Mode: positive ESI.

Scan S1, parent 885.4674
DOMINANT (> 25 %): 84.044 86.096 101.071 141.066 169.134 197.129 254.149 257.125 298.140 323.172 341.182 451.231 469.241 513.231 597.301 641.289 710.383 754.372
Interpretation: Small ions: 169.134 C9H17N2O+, 141.066 C6H9N2O2+, 101.071 C4H9N2O+, 86.096 C5H12N+, 84.044 C4H6NO+. Observed at 588 s. CE 32.

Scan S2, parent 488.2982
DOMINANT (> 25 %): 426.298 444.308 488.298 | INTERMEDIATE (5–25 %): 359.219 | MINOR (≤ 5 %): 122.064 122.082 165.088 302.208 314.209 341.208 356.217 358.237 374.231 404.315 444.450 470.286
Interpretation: Likely formula C26H43NO6 ([M+Na]+, ion C26H43NNaO6+). Observed at 589 s. CE 32.
Annotated peaks: m/z 165.088 C8H14NaO2+; m/z 302.208 C17H29NNaO2+; m/z 314.209 C18H29NNaO2+; m/z 341.208 C20H30NaO3+; m/z 359.219 C20H32NaO4+; m/z 374.231 C20H33NNaO4+; m/z 426.298 C25H41NNaO3+ loss of CH2O3; m/z 444.308 C25H43NNaO4+ loss of CO2; m/z 488.298 precursor

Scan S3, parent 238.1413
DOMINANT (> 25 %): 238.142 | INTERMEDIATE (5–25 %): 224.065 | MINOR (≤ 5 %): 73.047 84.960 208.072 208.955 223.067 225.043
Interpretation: Composition C11H21NNaO3+; not identified further. This ion alone may not settle the call. Observed at 589 s. CE 32.

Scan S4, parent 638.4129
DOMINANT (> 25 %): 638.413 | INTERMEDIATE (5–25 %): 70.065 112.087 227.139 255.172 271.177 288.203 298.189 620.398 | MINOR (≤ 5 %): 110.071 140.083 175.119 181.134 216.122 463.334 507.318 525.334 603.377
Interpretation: Neutral losses: H2O + NH3 to 603.377. Small ions: 112.087 C5H10N3+, 110.071 C5H8N3+, 70.065 C4H8N+. Observed at 589 s. CE 32.

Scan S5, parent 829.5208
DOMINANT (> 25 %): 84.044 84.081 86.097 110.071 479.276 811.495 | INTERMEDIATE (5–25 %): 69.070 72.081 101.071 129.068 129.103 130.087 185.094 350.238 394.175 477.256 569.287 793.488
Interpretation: Small ions: 130.087 C6H12NO2+, 129.103 C6H13N2O+, 110.071 C5H8N3+, 101.071 C4H9N2O+, 86.097 C5H12N+, 84.081 C5H10N+, 84.044 C4H6NO+, 72.081 C4H10N+, 69.070 C5H9+. Observed at 590 s. CE 32.

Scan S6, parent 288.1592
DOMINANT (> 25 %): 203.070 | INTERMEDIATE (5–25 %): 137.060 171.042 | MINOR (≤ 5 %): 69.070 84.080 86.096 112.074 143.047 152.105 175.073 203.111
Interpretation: Tentative formulas, best first: C17H22NO3+ (score 0.87, explains 46%). If right, neutral C17H21NO3, [M+H]+. Assuming C17H22NO3+: assigned ions: 203.070 C12H11O3+, 137.060 C8H9O2+. Observed at 590 s. CE 32.

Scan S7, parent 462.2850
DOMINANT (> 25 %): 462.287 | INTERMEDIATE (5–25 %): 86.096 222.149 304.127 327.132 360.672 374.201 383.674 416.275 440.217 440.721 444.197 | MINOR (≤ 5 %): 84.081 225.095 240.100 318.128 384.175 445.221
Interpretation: Ion formula probably C26H40NO6+. A better scan would help confirm this. The spectrum may be mixed. Observed at 590 s. CE 32.

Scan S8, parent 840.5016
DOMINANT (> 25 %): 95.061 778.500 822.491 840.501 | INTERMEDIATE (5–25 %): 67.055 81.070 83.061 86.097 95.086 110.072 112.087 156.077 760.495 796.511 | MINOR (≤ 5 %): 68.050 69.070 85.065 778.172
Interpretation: Ion formula probably C46H70N3O11+. Observed at 591 s. CE 32.
Annotated peaks: m/z 67.055 C5H7+; m/z 69.070 C5H9+; m/z 81.070 C6H9+; m/z 83.061 C4H7N2+; m/z 86.097 C5H12N+; m/z 95.061 C5H7N2+; m/z 95.086 C7H11+; m/z 110.072 C5H8N3+; m/z 112.087 C5H10N3+; m/z 156.077 C6H10N3O2+; m/z 778.500 C45H68N3O8+ loss of CH2O3; m/z 796.511 C45H70N3O9+ loss of CO2; m/z 822.491 C46H68N3O10+ loss of H2O; m/z 840.501 precursor

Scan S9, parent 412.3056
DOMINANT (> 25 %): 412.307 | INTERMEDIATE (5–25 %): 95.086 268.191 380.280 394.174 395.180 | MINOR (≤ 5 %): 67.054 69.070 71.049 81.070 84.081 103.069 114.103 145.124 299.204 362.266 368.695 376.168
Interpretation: Ion formula probably C23H42NO5+. Observed at 591 s. CE 32.
Possible structures for C23H38O5 [M+NH4]+ (probability): Gemeprost, CCCCC(C)(C)C(O)C=CC1C(O)CC(=O)C1CCCCC=CC(=O)OC 0.30; something else 0.70
Annotated peaks: m/z 67.054 C5H7+; m/z 69.070 C5H9+; m/z 71.049 C4H7O+; m/z 81.070 C6H9+; m/z 84.081 C5H10N+; m/z 95.086 C7H11+; m/z 268.191 C15H26NO3+; m/z 380.280 C22H38NO4+ loss of CH4O; m/z 412.307 precursor

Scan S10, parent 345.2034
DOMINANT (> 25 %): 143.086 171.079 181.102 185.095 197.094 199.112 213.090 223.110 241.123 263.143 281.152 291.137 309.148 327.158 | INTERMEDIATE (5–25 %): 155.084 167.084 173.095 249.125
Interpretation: Composition C19H30NaO4+; not identified further. This ion alone may not settle the call. Observed at 591 s. CE 32.

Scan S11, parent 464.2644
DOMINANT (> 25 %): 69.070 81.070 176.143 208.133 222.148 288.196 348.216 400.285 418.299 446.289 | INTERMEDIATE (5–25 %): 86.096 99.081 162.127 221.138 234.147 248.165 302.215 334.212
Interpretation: Small ions: 99.081 C6H11O+, 86.096 C5H12N+, 81.070 C6H9+, 69.070 C5H9+. The spectrum may be mixed. Observed at 591 s. CE 32.

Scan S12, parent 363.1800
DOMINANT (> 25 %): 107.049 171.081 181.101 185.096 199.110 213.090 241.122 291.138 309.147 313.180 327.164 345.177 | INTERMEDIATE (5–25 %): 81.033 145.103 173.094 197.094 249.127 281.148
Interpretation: Likely formula C20H26O6 ([M+H]+, ion C20H27O6+). Observed at 592 s. CE 32.

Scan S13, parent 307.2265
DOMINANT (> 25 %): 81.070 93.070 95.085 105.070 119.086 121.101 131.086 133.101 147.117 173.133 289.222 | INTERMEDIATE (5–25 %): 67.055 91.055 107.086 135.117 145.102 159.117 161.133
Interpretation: Small ions: 161.133 C12H17+, 159.117 C12H15+, 147.117 C11H15+, 145.102 C11H13+, 135.117 C10H15+, 131.086 C10H11+, 121.101 C9H13+, 119.086 C9H11+, 107.086 C8H11+, 105.070 C8H9+, 95.085 C7H11+, 93.070 C7H9+, 91.055 C7H7+, 81.070 C6H9+, 67.055 C5H7+. Observed at 593 s. CE 32.

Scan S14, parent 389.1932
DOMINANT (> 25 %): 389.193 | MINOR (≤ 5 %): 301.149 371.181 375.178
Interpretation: Composition C20H30NaO6+; not identified further. A better scan would help confirm this. Observed at 593 s. CE 32.

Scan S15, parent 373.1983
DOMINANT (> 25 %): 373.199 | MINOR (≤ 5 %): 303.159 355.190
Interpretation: Ion formula probably C20H30NaO5+. A better scan would help confirm this. Observed at 593 s. CE 32.

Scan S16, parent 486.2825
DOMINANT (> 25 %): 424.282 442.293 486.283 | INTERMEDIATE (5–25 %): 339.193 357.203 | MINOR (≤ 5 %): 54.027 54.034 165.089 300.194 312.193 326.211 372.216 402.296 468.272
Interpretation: Likely formula C26H41NO6 ([M+Na]+, ion C26H41NNaO6+). Observed at 595 s. CE 32.
Annotated peaks: m/z 312.193 C18H27NNaO2+; m/z 339.193 C20H28NaO3+; m/z 357.203 C20H30NaO4+; m/z 424.282 C25H39NNaO3+ loss of CH2O3; m/z 442.293 C25H41NNaO4+ loss of CO2; m/z 468.272 C26H39NNaO5+ loss of H2O; m/z 486.283 precursor

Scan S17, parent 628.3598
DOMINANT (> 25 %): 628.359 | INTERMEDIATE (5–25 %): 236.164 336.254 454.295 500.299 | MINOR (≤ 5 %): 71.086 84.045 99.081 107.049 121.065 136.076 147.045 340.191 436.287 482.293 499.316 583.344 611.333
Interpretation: Ion formula probably C34H50N3O8+. Observed at 595 s. CE 32.
Annotated peaks: m/z 71.086 C5H11+; m/z 84.045 C4H6NO+; m/z 99.081 C6H11O+; m/z 107.049 C7H7O+; m/z 121.065 C8H9O+; m/z 136.076 C8H10NO+; m/z 147.045 C9H7O2+; m/z 236.164 C14H22NO2+; m/z 336.254 C20H34NO3+; m/z 340.191 C21H26NO3+; m/z 436.287 C31H36N2+•; m/z 454.295 C28H40NO4+; m/z 482.293 C32H38N2O2+•; m/z 499.316 C29H43N2O5+; m/z 500.299 C29H42NO6+; m/z 611.333 C34H47N2O8+ loss of NH3; m/z 628.359 precursor

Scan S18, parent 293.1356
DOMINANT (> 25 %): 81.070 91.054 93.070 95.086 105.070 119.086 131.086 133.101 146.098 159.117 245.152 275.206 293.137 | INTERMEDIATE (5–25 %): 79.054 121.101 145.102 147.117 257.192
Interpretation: Small ions: 147.117 C11H15+, 133.101 C10H13+, 131.086 C10H11+, 121.101 C9H13+, 119.086 C9H11+, 105.070 C8H9+, 95.086 C7H11+, 93.070 C7H9+, 91.054 C7H7+, 81.070 C6H9+, 79.054 C6H7+. Observed at 595 s. CE 32.

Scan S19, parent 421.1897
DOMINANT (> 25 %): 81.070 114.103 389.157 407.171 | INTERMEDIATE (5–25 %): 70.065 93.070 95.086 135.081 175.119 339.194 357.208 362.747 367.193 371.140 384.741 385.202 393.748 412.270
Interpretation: Small ions: 135.081 C9H11O+, 114.103 C5H12N3+, 95.086 C7H11+, 93.070 C7H9+, 81.070 C6H9+, 70.065 C4H8N+. The spectrum may be mixed. Observed at 596 s. CE 32.

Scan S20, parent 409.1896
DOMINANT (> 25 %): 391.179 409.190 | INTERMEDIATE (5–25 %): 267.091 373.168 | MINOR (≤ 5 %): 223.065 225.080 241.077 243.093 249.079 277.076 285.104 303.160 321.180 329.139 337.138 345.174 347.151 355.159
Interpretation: Reads as metal adduct ion. Observed at 596 s. CE 32.

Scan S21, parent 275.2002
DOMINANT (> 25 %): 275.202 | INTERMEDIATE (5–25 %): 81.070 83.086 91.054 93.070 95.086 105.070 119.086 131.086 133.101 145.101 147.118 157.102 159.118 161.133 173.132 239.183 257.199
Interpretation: Small ions: 157.102 C12H13+, 145.101 C11H13+, 133.101 C10H13+, 131.086 C10H11+, 119.086 C9H11+, 105.070 C8H9+, 95.086 C7H11+, 93.070 C7H9+, 91.054 C7H7+, 83.086 C6H11+, 81.070 C6H9+. Observed at 596 s. CE 32.

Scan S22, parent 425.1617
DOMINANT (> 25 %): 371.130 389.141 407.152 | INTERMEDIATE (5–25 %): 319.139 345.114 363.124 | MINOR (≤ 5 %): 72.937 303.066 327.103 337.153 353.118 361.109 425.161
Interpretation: Neutral losses: H2O to 407.152, 2 H2O to 389.141, 3 H2O to 371.130. Observed at 596 s. CE 32.

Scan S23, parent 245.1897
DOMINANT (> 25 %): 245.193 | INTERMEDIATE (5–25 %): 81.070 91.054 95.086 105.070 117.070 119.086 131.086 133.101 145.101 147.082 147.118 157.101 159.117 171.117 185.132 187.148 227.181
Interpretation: Small ions: 171.117 C13H15+, 159.117 C12H15+, 157.101 C12H13+, 145.101 C11H13+, 133.101 C10H13+, 131.086 C10H11+, 119.086 C9H11+, 117.070 C9H9+, 105.070 C8H9+, 95.086 C7H11+, 91.054 C7H7+, 81.070 C6H9+. Observed at 596 s. CE 32.

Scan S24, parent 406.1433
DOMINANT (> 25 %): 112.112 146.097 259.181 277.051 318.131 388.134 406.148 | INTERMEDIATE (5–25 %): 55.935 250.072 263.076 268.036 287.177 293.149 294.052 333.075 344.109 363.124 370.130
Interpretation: Likely iron adduct ion: FeC17H33NO4Cl+. A better scan would help confirm this. Observed at 597 s. CE 32.

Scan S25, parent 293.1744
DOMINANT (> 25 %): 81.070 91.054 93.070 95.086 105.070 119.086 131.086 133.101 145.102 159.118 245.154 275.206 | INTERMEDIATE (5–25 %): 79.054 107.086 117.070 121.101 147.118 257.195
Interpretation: Composition C17H25O4+; not identified further. The spectrum may be mixed. Observed at 597 s. CE 32.
Annotated peaks: m/z 79.054 C6H7+; m/z 81.070 C6H9+; m/z 91.054 C7H7+; m/z 93.070 C7H9+; m/z 95.086 C7H11+; m/z 105.070 C8H9+; m/z 107.086 C8H11+; m/z 117.070 C9H9+; m/z 119.086 C9H11+; m/z 121.101 C9H13+; m/z 131.086 C10H11+; m/z 133.101 C10H13+; m/z 145.102 C11H13+; m/z 147.118 C11H15+; m/z 245.154 C16H21O2+ loss of CH4O2

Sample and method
Organism or sample type: Homo sapiens
Acquired on: Thermo Q Exactive HF-X Orbitrap
Birth outcome: Not-live birth
Clinical group: low semen quality
Material: seminal plasma
Sample: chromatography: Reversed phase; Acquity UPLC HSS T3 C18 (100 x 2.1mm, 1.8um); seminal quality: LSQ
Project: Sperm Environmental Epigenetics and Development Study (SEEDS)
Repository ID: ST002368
